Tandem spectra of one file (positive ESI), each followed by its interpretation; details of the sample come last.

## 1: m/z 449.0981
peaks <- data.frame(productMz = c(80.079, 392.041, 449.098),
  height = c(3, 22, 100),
  label = c(NA, "C18H12ClN3NaO4+", "C21H19ClN4NaO4+ (precursor)"))
-> Tentatively Lenvatinib, COc1cc2nccc(Oc3ccc(NC(=O)NC4CC4)c(Cl)c3)c2cc1C(N)=O (C21H19ClN4O4, [M+Na]+). A better scan would help confirm this. Estimated probability 0.67. tR 210 s.
Possible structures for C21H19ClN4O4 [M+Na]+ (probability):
- Lenvatinib, COc1cc2nccc(Oc3ccc(NC(=O)NC4CC4)c(Cl)c3)c2cc1C(N)=O (0.67)
- other (0.33)

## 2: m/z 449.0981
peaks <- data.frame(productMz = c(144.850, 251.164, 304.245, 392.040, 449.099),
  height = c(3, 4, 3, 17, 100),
  label = c(NA, NA, NA, "C18H12ClN3NaO4+", "C21H19ClN4NaO4+ (precursor)"))
-> Likely Lenvatinib, COc1cc2nccc(Oc3ccc(NC(=O)NC4CC4)c(Cl)c3)c2cc1C(N)=O (C21H19ClN4O4, [M+Na]+). Estimated probability 0.71. tR 211 s.
Possible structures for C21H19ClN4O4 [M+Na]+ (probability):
- Lenvatinib, COc1cc2nccc(Oc3ccc(NC(=O)NC4CC4)c(Cl)c3)c2cc1C(N)=O (0.71)
- other (0.29)

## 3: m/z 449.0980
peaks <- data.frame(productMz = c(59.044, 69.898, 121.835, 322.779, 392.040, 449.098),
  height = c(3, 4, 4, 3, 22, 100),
  label = c(NA, NA, NA, NA, "C18H12ClN3NaO4+", "C21H19ClN4NaO4+ (precursor)"))
-> Likely Lenvatinib, COc1cc2nccc(Oc3ccc(NC(=O)NC4CC4)c(Cl)c3)c2cc1C(N)=O (C21H19ClN4O4, [M+Na]+). Estimated probability 0.71. tR 213 s.
Possible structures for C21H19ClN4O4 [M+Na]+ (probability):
- Lenvatinib, COc1cc2nccc(Oc3ccc(NC(=O)NC4CC4)c(Cl)c3)c2cc1C(N)=O (0.71)
- other (0.29)

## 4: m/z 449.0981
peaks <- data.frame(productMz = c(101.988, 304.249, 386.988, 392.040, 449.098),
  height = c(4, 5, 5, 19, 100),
  label = c(NA, NA, NA, "C18H12ClN3NaO4+", "C21H19ClN4NaO4+ (precursor)"))
-> Likely Lenvatinib, COc1cc2nccc(Oc3ccc(NC(=O)NC4CC4)c(Cl)c3)c2cc1C(N)=O (C21H19ClN4O4, [M+Na]+). Estimated probability 0.71. tR 214 s.
Possible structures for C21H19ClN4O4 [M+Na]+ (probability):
- Lenvatinib, COc1cc2nccc(Oc3ccc(NC(=O)NC4CC4)c(Cl)c3)c2cc1C(N)=O (0.71)
- other (0.29)

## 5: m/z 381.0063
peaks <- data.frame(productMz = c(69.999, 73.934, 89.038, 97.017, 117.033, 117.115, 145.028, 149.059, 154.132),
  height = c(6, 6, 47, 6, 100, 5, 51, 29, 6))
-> Small ions: 89.038 C7H5+. Formula candidates: C13H10NaO12+, score 0.26. tR 232 s.

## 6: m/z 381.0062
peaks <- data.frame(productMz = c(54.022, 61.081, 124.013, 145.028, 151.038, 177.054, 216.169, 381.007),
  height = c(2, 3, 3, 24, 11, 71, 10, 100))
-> Formula candidates: C13H10NaO12+, score 0.32. tR 232 s.

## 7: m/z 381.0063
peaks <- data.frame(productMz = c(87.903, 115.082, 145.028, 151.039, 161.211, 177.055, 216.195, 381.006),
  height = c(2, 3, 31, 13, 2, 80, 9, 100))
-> Formula candidates: C13H10NaO12+, score 0.13; C10H14KO13+, score 0.09. tR 233 s.

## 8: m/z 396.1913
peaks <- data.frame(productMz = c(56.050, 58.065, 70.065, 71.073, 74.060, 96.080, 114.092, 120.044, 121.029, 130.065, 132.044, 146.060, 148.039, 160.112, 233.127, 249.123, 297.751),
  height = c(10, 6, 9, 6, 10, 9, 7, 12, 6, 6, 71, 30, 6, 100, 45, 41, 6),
  label = c("C3H6N+", "C3H8N+", "C4H8N+", NA, "C3H8NO+", "C6H10N+", "C6H12NO+", "C7H6NO+", "C7H5O2+", "C9H8N+", "C8H6NO+", "C9H8NO+", "C8H6NO2+", "C11H14N+", NA, "C13H17N2O3+", NA))
-> Likely formula C22H25N3O4 ([M+H]+, ion C22H26N3O4+). Estimated probability 0.84. tR 304 s.

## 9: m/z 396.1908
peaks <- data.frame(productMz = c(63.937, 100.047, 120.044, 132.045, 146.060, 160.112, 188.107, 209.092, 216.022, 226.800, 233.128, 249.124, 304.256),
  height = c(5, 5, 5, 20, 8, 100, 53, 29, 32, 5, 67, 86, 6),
  label = c(NA, NA, "C7H6NO+", "C8H6NO+", "C9H8NO+", "C11H14N+", "C12H14NO+", "C10H13N2O3+", NA, NA, "C13H17N2O2+", "C13H17N2O3+", NA))
-> Likely formula C22H25N3O4 ([M+H]+, ion C22H26N3O4+). Estimated probability 0.87. tR 315 s.

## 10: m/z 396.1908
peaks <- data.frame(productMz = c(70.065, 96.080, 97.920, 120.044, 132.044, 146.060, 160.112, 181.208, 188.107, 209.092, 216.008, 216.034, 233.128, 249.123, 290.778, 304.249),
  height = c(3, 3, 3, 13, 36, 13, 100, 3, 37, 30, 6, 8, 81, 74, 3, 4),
  label = c(NA, NA, NA, "C7H6NO+", "C8H6NO+", "C9H8NO+", "C11H14N+", NA, "C12H14NO+", "C10H13N2O3+", NA, NA, "C13H17N2O2+", "C13H17N2O3+", NA, NA))
-> Likely formula C22H25N3O4 ([M+H]+, ion C22H26N3O4+). Estimated probability 0.88. tR 316 s.

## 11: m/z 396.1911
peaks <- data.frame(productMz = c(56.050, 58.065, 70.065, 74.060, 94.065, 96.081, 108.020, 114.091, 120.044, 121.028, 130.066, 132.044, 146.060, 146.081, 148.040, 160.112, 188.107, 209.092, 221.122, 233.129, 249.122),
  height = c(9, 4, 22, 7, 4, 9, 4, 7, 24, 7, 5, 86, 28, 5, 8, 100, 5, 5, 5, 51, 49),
  label = c("C3H6N+", "C3H8N+", "C4H8N+", "C3H8NO+", NA, "C6H10N+", "C4H2N3O+", "C6H12NO+", "C7H6NO+", "C7H5O2+", "C9H8N+", "C8H6NO+", "C9H8NO+", "C6H12NO3+", NA, "C11H14N+", "C12H14NO+", "C10H13N2O3+", NA, "C13H17N2O2+", "C13H17N2O3+"))
-> Likely formula C22H25N3O4 ([M+H]+, ion C22H26N3O4+). Estimated probability 0.86. tR 316 s.

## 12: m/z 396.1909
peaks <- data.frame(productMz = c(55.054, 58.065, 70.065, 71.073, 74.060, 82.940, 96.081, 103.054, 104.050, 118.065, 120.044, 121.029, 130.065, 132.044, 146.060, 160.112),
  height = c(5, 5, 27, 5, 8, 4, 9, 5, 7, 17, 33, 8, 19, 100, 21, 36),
  label = c("C4H7+", "C3H8N+", "C4H8N+", NA, "C3H8NO+", NA, "C6H10N+", "C8H7+", "C7H6N+", "C8H8N+", "C7H6NO+", "C7H5O2+", "C9H8N+", "C8H6NO+", "C9H8NO+", "C11H14N+"))
-> Likely formula C22H25N3O4 ([M+H]+, ion C22H26N3O4+). Estimated probability 0.73. tR 317 s.

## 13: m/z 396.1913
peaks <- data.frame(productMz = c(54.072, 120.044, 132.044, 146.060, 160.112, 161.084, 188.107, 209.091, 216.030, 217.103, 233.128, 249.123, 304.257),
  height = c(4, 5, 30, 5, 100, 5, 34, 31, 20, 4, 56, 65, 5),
  label = c(NA, "C7H6NO+", "C8H6NO+", "C9H8NO+", "C11H14N+", NA, "C12H14NO+", "C10H13N2O3+", NA, NA, "C13H17N2O2+", "C13H17N2O3+", NA))
-> Likely formula C22H25N3O4 ([M+H]+, ion C22H26N3O4+). Estimated probability 0.88. tR 317 s.

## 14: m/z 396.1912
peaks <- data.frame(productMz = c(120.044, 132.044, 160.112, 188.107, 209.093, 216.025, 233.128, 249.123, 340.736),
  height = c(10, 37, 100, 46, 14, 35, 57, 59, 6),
  label = c("C7H6NO+", "C8H6NO+", "C11H14N+", "C12H14NO+", NA, NA, "C13H17N2O2+", "C13H17N2O3+", NA))
-> Likely formula C22H25N3O4 ([M+H]+, ion C22H26N3O4+). Estimated probability 0.87. tR 318 s.

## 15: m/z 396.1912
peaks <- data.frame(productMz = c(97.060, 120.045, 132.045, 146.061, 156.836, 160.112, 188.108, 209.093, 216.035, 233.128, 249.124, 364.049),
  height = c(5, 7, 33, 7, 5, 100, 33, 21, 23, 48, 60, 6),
  label = c(NA, "C7H6NO+", "C8H6NO+", "C9H8NO+", NA, "C11H14N+", "C12H14NO+", NA, NA, "C13H17N2O2+", "C13H17N2O3+", NA))
-> Likely formula C22H25N3O4 ([M+H]+, ion C22H26N3O4+). Estimated probability 0.88. tR 320 s.

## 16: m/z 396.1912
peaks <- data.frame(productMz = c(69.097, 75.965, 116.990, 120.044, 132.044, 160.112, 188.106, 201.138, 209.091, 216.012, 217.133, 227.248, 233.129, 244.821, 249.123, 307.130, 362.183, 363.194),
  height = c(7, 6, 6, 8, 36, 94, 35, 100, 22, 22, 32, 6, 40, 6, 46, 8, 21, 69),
  label = c(NA, NA, NA, "C7H6NO+", "C8H6NO+", "C11H14N+", "C12H14NO+", "C13H17N2+", NA, NA, "C13H17N2O+", NA, "C13H17N2O2+", NA, "C13H17N2O3+", NA, NA, NA))
-> Best ion formula, uncertain: C22H26N3O4+. Estimated probability 0.70. tR 338 s.

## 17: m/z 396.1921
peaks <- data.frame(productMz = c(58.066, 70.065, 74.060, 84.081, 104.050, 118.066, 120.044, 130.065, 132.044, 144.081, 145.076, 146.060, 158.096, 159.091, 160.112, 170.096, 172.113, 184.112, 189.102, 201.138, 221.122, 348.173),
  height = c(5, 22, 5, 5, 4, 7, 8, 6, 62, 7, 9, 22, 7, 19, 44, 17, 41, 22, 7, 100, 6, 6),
  label = c("C3H8N+", "C4H8N+", "C3H8NO+", "C5H10N+", "C7H6N+", "C8H8N+", "C7H6NO+", "C9H8N+", "C8H6NO+", "C10H10N+", "C9H9N2+", "C9H8NO+", "C11H12N+", "C10H11N2+", "C11H14N+", "C12H12N+", "C12H14N+", "C13H14N+", "C11H13N2O+", "C13H17N2+", NA, NA))
-> Best ion formula, uncertain: C22H26N3O4+. Estimated probability 0.62. tR 340 s.

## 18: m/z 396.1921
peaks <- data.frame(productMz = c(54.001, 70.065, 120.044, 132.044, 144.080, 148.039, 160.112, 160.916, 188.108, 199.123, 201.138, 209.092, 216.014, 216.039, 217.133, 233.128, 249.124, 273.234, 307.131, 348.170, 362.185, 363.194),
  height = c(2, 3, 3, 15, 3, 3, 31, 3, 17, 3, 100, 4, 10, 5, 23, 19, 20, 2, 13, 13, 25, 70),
  label = c(NA, NA, NA, "C8H6NO+", NA, NA, "C11H14N+", NA, "C12H14NO+", NA, "C13H17N2+", "C10H13N2O3+", NA, NA, "C13H17N2O+", "C13H17N2O2+", "C13H17N2O3+", NA, "C18H17N3O2+•", "C21H22N3O2+", NA, NA))
-> Best ion formula, uncertain: C22H26N3O4+. Estimated probability 0.70. tR 340 s.

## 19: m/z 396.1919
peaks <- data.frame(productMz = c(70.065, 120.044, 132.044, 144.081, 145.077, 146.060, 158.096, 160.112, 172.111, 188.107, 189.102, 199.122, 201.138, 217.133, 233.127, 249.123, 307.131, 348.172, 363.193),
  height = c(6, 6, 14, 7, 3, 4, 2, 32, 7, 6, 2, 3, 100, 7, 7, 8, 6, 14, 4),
  label = c("C4H8N+", "C7H6NO+", "C8H6NO+", "C10H10N+", NA, NA, NA, "C11H14N+", "C12H14N+", "C12H14NO+", NA, NA, "C13H17N2+", "C13H17N2O+", NA, "C13H17N2O3+", NA, NA, NA))
-> Best ion formula, uncertain: C22H26N3O4+. Estimated probability 0.70. tR 340 s.

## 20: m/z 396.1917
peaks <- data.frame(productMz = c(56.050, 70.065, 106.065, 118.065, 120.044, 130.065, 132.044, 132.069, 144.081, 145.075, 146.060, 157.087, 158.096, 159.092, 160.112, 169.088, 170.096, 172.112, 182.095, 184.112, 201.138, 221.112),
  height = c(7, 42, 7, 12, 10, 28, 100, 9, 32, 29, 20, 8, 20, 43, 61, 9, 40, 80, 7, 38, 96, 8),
  label = c("C3H6N+", "C4H8N+", "C7H8N+", "C8H8N+", "C7H6NO+", "C9H8N+", "C8H6NO+", NA, "C10H10N+", "C9H9N2+", "C9H8NO+", NA, "C11H12N+", "C10H11N2+", "C11H14N+", NA, "C12H12N+", "C12H14N+", NA, "C13H14N+", "C13H17N2+", NA))
-> Best ion formula, uncertain: C22H26N3O4+. Estimated probability 0.62. tR 341 s.

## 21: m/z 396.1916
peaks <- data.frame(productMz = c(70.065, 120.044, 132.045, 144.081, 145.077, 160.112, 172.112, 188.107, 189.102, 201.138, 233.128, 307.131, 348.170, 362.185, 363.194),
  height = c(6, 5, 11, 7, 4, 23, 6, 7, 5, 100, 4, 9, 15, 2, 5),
  label = c("C4H8N+", "C7H6NO+", "C8H6NO+", "C10H10N+", NA, "C11H14N+", "C12H14N+", "C12H14NO+", "C11H13N2O+", "C13H17N2+", "C13H17N2O2+", NA, "C21H22N3O2+", NA, NA))
-> Best ion formula, uncertain: C22H26N3O4+. Estimated probability 0.70. tR 342 s.

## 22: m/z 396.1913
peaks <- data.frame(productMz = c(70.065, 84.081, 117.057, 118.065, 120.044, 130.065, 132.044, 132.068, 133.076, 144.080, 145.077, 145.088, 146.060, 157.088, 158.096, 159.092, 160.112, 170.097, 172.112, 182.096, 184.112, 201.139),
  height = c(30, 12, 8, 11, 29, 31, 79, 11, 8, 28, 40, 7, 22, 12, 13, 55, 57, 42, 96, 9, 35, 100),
  label = c("C4H8N+", "C5H10N+", NA, "C8H8N+", "C7H6NO+", "C9H8N+", "C8H6NO+", "C8H8N2+•", "C8H9N2+", "C10H10N+", "C9H9N2+", NA, "C9H8NO+", "C11H11N+•", "C11H12N+", "C10H11N2+", "C11H14N+", "C12H12N+", "C12H14N+", "C13H12N+", "C13H14N+", "C13H17N2+"))
-> Best ion formula, uncertain: C22H26N3O4+. Estimated probability 0.62. tR 342 s.

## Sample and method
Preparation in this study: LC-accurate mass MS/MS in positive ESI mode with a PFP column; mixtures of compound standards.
Sample metadata: method: positive ESI, PFP column; run type: standard; material: mixture of reference compounds (metabolites and exposome chemicals)
Dataset: 2022 CASMI Contest - Raw Data
